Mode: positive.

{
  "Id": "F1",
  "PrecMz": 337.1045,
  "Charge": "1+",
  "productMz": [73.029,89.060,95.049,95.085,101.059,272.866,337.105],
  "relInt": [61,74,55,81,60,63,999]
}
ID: Ion formula probably C18H18NaO5+. A better scan would help confirm this. Eluted at 5.9 min.
Assigned peaks: 337.105 C18H18NaO5+ (precursor); 101.059 C5H9O2+; 95.085 C7H11+; 95.049 C6H7O+; 73.029 C3H5O2+

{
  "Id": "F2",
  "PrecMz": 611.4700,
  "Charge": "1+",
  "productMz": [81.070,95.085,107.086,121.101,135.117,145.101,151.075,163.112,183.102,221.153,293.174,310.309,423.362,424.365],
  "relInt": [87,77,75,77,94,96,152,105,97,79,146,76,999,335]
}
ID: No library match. No confident formula. Low-mass fragments fit 145.101 C11H13+, 135.117 C10H15+, 121.101 C9H13+, 107.086 C8H11+, 95.085 C7H11+, 81.070 C6H9+. Eluted at 5.9 min.

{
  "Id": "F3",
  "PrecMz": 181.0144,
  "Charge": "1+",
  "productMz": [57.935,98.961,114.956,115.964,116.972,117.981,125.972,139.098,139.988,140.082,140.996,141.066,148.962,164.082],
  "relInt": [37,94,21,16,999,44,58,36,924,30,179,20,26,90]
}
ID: Likely inorganic or metal-containing ion. Eluted at 6.0 min.

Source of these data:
Source: Homo sapiens
Mass spectrometer: Q Exactive
Study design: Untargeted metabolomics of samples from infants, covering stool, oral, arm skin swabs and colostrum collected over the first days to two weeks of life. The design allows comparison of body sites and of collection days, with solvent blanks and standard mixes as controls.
Run details: material: oral cavity swab; method: C18 reverse phase, positive ESI, Q Exactive; time: day 8; extract: ethanol-water (9:1)
Keywords: SEED, untargeted metabolomics, fecal
